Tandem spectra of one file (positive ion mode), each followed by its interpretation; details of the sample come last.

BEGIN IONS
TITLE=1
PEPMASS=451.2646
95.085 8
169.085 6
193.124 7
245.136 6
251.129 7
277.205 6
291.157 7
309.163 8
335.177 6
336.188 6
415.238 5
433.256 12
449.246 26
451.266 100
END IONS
Mass differences fit H2O to 433.256. It comes off at 4.1 min.

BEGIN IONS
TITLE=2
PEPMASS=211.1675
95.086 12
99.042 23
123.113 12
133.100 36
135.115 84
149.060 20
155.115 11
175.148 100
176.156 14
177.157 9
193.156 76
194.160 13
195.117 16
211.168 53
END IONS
Ion formula C13H23O2+; adduct and structure open. A better scan would help confirm this. It comes off at 3.9 min.

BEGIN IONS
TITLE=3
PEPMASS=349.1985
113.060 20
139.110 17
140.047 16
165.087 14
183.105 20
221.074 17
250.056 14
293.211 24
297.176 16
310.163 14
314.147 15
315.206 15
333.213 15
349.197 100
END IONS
Tentative composition C20H29O5+. A better scan would help confirm this. Much of the strong signal is not assigned to this ion. It comes off at 4.0 min.

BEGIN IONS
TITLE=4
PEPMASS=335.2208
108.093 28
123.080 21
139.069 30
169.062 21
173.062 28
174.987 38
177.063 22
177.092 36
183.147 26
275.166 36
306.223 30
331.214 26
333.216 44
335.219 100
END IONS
Tentative composition C20H31O4+. Much of the strong signal is not assigned to this ion. It comes off at 3.9 min.

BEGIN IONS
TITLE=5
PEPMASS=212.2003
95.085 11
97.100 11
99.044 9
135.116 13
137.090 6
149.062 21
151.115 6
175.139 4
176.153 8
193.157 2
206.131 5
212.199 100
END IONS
Tentative composition C13H26NO+. It comes off at 4.0 min.

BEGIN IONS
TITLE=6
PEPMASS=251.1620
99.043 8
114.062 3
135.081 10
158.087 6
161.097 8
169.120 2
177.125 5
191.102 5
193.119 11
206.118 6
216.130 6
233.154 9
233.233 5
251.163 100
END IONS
Tentative composition C13H24NaO3+. A better scan would help confirm this. (p = 0.90). It comes off at 4.0 min.
Assigned peaks: m/z 99.043 C5H7O2+; m/z 135.081 C9H11O+; m/z 177.125 C10H18NaO+ (loss of C3H6O2); m/z 191.102 C10H16NaO2+ (loss of C3H8O); m/z 193.119 C10H18NaO2+ (loss of C3H6O); m/z 251.163 C13H24NaO3+ precursor

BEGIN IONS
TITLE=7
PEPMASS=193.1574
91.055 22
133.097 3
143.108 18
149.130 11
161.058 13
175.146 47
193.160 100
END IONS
Ion formula C13H21O+; adduct and structure open. A better scan would help confirm this. It comes off at 3.9 min.

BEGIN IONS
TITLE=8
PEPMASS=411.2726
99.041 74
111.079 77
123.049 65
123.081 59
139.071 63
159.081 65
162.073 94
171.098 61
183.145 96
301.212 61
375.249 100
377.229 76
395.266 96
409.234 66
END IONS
Tentative composition C23H39O6+. Much of the strong signal is not assigned to this ion. It comes off at 4.1 min.

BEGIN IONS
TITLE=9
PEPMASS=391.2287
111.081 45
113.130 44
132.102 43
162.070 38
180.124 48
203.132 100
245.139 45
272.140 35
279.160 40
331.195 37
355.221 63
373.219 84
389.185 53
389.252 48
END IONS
Tentative composition C19H35O8+. A better scan would help confirm this. It comes off at 3.9 min.

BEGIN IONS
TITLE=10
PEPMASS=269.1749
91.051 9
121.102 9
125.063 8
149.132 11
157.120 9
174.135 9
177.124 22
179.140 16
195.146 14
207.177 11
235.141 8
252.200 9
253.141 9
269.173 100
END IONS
Tentative composition C15H25O4+. A better scan would help confirm this. It comes off at 4.0 min.

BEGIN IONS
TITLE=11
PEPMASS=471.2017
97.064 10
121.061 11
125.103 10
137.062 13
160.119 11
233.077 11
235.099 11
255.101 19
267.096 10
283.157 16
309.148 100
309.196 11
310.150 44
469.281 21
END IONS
Ion formula C26H31O8+; adduct and structure open. A better scan would help confirm this. It comes off at 4.0 min.

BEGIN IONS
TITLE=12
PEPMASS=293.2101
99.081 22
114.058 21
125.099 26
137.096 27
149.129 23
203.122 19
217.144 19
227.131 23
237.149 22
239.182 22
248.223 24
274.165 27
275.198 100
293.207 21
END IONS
Ion formula C18H29O3+; adduct and structure open. Much of the strong signal is not assigned to this ion. It comes off at 4.0 min.

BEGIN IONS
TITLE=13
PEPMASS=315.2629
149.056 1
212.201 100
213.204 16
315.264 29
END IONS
[M+H]+ of C17H34N2O3; best candidate, uncertain: 2-[3-(decanoylamino)propyl-dimethylazaniumyl]acetate, CCCCCCCCCC(=O)NCCC[N+](C)(C)CC(=O)[O-]. (p = 0.68). It comes off at 4.0 min.
Chance of each structure for C17H34N2O3 [M+H]+: 2-[3-(decanoylamino)propyl-dimethylazaniumyl]acetate, CCCCCCCCCC(=O)NCCC[N+](C)(C)CC(=O)[O-] (0.68); something else (0.32)
Assigned peaks: m/z 212.201 C13H26NO+; m/z 315.264 C17H35N2O3+ precursor

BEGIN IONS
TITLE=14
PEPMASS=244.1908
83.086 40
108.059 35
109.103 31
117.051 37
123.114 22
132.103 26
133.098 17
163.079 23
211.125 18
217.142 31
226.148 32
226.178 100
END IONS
Ion formula C13H26NO3+; adduct and structure open. Much of the strong signal is not assigned to this ion. It comes off at 4.1 min.

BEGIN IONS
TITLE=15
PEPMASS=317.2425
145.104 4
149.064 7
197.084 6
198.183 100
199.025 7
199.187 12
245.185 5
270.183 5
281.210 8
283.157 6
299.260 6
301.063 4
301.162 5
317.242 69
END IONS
Candidate ion formulas, none certain: C16H33N2O4+, score 0.16. It comes off at 3.9 min.

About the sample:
Species: Homo sapiens
Mass spectrometer: maXis
Preparation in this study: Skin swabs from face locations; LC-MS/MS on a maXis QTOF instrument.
Material: facial skin swab
Treatment: Colgate facial cleanser
Time: day 1, 24 hours after first use
Dataset: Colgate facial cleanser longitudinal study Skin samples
Tags: Facial cleanser, skin, temporal
